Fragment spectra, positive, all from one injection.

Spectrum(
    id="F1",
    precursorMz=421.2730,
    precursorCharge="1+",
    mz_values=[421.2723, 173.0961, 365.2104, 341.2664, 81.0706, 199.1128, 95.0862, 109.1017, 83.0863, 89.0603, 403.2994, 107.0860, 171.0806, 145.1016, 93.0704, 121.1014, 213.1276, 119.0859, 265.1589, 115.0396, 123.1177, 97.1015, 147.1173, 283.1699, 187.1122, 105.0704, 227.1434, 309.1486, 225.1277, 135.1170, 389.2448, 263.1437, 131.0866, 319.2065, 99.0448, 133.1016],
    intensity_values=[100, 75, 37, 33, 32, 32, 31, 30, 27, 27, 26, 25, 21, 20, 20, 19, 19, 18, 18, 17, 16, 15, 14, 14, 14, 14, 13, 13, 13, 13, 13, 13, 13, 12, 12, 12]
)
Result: Ion formula probably C28H37O3+. This scan alone may not settle the call. (p = 0.83). Observed at 678 s.
Peak assignments: 421.2723 = precursor | 319.2065 = C23H27O+ | 309.1486 = C20H21O3+ | 283.1699 = C19H23O2+ | 265.1589 = C19H21O+ | 263.1437 = C19H19O+ | 227.1434 = C16H19O+ | 225.1277 = C16H17O+ | 213.1276 = C15H17O+ | 199.1128 = C14H15O+ | 187.1122 = C13H15O+ | 173.0961 = C12H13O+ | 171.0806 = C12H11O+ | 147.1173 = C11H15+ | 145.1016 = C11H13+ | 135.1170 = C10H15+ | 133.1016 = C10H13+ | 131.0866 = C10H11+ | 123.1177 = C9H15+ | 121.1014 = C9H13+ | 119.0859 = C9H11+ | 115.0396 = C5H7O3+ | 109.1017 = C8H13+ | 107.0860 = C8H11+ | 105.0704 = C8H9+ | 99.0448 = C5H7O2+ | 97.1015 = C7H13+ | 95.0862 = C7H11+ | 93.0704 = C7H9+ | 83.0863 = C6H11+ | 81.0706 = C6H9+

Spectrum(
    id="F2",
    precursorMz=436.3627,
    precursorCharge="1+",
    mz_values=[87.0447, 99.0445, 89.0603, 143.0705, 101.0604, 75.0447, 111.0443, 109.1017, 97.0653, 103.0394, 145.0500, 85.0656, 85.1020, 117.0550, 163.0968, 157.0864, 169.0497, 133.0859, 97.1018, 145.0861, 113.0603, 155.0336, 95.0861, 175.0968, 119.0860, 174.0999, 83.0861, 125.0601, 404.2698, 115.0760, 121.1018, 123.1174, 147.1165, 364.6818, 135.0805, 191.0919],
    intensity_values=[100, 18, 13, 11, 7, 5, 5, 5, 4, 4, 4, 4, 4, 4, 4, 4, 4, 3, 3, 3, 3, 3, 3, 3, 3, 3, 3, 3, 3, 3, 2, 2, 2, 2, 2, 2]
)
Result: Ion C23H50NO6+, likely [M+NH4]+ of C23H46O6; structure open. This scan alone may not settle the call. (p = 0.90). Observed at 679 s.
Peak assignments: 143.0705 = C7H11O3+ | 111.0443 = C6H7O2+ | 109.1017 = C8H13+ | 103.0394 = C4H7O3+ | 101.0604 = C5H9O2+ | 99.0445 = C5H7O2+ | 97.0653 = C6H9O+ | 87.0447 = C4H7O2+ | 75.0447 = C3H7O2+
Ranked candidates for C23H46O6 [M+NH4]+: CCCCCCCCCCCCCCOCCOCCOCCOCC(=O)OC (in silico) 0.18 | none of these 0.82

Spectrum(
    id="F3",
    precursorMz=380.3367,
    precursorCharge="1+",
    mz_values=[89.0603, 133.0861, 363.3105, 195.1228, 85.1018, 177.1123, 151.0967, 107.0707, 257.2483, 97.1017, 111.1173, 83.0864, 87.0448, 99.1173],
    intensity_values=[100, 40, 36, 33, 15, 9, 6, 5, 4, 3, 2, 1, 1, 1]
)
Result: Likely 3,6,9,12-Tetraoxatetracosan-1-ol, CCCCCCCCCCCCOCCOCCOCCOCCO or a close isomer (C20H42O5, [M+NH4]+). Likely class: Organooxygen compounds. (p = 0.83). Observed at 679 s.
Peak assignments: 363.3105 = C20H43O5+ | 195.1228 = C8H19O5+ | 151.0967 = C6H15O4+ | 107.0707 = C4H11O3+ | 85.1018 = C6H13+
Ranked candidates for C20H42O5 [M+NH4]+: 3,6,9,12-Tetraoxatetracosan-1-ol, CCCCCCCCCCCCOCCOCCOCCOCCO 0.83 | 2-[2-[2-[2-(3-methylundecoxy)ethoxy]ethoxy]ethoxy]ethanol, CCCCCCCCC(C)CCOCCOCCOCCOCCO 0.06 | none of these 0.11

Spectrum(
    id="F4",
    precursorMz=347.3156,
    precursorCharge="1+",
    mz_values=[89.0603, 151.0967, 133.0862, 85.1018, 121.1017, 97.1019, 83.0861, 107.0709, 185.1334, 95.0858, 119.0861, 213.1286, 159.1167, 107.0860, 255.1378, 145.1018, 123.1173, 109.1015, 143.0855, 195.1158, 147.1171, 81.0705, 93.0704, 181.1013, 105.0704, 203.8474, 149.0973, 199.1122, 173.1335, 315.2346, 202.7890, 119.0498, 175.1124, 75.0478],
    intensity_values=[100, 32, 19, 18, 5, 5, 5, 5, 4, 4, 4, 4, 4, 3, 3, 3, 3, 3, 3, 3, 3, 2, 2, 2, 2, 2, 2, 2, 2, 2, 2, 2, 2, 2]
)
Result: Likely 2-[2-(2-tetradecoxyethoxy)ethoxy]ethanol, CCCCCCCCCCCCCCOCCOCCOCCO or a close isomer (C20H42O4, [M+H]+). Likely class: Organooxygen compounds. (p = 0.71). Observed at 680 s.
Peak assignments: 151.0967 = C6H15O4+ | 121.1017 = C9H13+ | 107.0709 = C4H11O3+ | 97.1019 = C7H13+ | 85.1018 = C6H13+ | 83.0861 = C6H11+
Ranked candidates for C20H42O4 [M+H]+: 2-[2-(2-tetradecoxyethoxy)ethoxy]ethanol, CCCCCCCCCCCCCCOCCOCCOCCO 0.71 | none of these 0.29

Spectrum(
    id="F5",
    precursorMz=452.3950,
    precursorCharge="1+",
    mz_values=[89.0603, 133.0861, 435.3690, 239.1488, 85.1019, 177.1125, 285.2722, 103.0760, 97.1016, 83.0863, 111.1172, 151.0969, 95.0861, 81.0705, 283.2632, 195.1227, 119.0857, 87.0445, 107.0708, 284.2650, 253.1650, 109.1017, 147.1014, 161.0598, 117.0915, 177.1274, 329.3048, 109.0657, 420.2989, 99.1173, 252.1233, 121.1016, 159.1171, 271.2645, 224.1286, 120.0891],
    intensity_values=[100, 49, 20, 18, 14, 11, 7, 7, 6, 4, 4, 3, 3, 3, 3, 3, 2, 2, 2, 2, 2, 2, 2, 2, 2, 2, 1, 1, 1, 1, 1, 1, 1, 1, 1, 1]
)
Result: Likely CCCCCCCCCCCCCCOCCOCCOCCOCCOCCO or a close isomer (C24H50O6, [M+NH4]+). Likely class: Organooxygen compounds. (p = 0.71). Observed at 681 s.
Peak assignments: 435.3690 = C24H51O6+ | 239.1488 = C10H23O6+ | 103.0760 = C5H11O2+ | 97.1016 = C7H13+ | 85.1019 = C6H13+
Ranked candidates for C24H50O6 [M+NH4]+: CCCCCCCCCCCCCCOCCOCCOCCOCCOCCO 0.71 | none of these 0.29

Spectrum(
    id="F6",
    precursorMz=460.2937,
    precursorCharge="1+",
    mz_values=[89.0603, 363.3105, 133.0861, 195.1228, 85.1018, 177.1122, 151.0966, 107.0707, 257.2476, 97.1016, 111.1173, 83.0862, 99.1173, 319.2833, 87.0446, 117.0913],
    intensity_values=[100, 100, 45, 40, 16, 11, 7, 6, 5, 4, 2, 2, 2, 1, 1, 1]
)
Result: Likely CCCCCCCCCCCCOCCOCCOCCOCCOS(=O)(=O)O or a close isomer (C20H42O8S, [M+NH4]+). Likely class: Organic sulfuric acids and derivatives. (p = 0.75). Observed at 682 s.
Peak assignments: 363.3105 = C20H43O5+ | 257.2476 = C16H33O2+ | 195.1228 = C8H19O5+ | 177.1122 = C8H17O4+ | 151.0966 = C6H15O4+ | 133.0861 = C6H13O3+ | 107.0707 = C4H11O3+ | 89.0603 = C4H9O2+ | 85.1018 = C6H13+
Ranked candidates for C20H42O8S [M+NH4]+: CCCCCCCCCCCCOCCOCCOCCOCCOS(=O)(=O)O 0.75 | none of these 0.25

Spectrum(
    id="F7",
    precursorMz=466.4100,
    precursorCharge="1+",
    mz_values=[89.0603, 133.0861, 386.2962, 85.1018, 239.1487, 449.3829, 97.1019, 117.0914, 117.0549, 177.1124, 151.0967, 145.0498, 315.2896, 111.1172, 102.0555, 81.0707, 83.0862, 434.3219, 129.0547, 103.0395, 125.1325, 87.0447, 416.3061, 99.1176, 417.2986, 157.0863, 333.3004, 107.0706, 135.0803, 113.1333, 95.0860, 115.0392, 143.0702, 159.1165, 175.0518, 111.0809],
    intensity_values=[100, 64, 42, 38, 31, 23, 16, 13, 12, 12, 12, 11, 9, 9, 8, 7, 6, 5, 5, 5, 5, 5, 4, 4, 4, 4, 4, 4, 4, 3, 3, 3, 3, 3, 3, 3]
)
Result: Tentatively CCCCCCCCCCCCCCCOCCOCCOCCOCCOCCO or a related isomer (C25H52O6, [M+NH4]+). (p = 0.52). Observed at 683 s.
Peak assignments: 449.3829 = C25H53O6+ | 239.1487 = C10H23O6+ | 151.0967 = C6H15O4+ | 145.0498 = C6H9O4+ | 129.0547 = C6H9O3+ | 125.1325 = C9H17+ | 117.0914 = C6H13O2+ | 117.0549 = C5H9O3+ | 111.1172 = C8H15+ | 103.0395 = C4H7O3+ | 99.1176 = C7H15+ | 97.1019 = C7H13+ | 87.0447 = C4H7O2+ | 85.1018 = C6H13+ | 83.0862 = C6H11+ | 81.0707 = C6H9+
Ranked candidates for C25H52O6 [M+NH4]+: CCCCCCCCCCCCCCCOCCOCCOCCOCCOCCO 0.27 | none of these 0.73

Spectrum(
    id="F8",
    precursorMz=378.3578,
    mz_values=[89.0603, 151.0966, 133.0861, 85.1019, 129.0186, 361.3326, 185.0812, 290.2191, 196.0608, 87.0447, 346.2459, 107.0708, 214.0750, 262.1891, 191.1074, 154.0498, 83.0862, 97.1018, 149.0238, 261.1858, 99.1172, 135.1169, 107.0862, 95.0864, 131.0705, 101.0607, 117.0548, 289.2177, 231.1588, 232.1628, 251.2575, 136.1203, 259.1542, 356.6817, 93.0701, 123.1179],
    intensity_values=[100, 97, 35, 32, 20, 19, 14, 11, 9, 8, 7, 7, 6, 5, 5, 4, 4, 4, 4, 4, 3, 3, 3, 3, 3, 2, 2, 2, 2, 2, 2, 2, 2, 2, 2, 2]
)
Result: Tentatively 2-[2-(2-pentadecoxyethoxy)ethoxy]ethanol, CCCCCCCCCCCCCCCOCCOCCOCCO or a related isomer (C21H44O4, [M+NH4]+). (p = 0.63). Observed at 683 s.
Peak assignments: 361.3326 = C21H45O4+ | 151.0966 = C6H15O4+ | 107.0708 = C4H11O3+ | 87.0447 = C4H7O2+ | 85.1019 = C6H13+ | 83.0862 = C6H11+
Ranked candidates for C21H44O4 [M+NH4]+: 2-[2-(2-pentadecoxyethoxy)ethoxy]ethanol, CCCCCCCCCCCCCCCOCCOCCOCCO 0.63 | none of these 0.37

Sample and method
Source given for the study: environmental samples
MS platform: Q Exactive
Preparation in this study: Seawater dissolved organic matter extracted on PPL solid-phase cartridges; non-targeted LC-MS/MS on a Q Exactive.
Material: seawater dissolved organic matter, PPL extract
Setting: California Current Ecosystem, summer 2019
Extract: PPL solid-phase extraction
Data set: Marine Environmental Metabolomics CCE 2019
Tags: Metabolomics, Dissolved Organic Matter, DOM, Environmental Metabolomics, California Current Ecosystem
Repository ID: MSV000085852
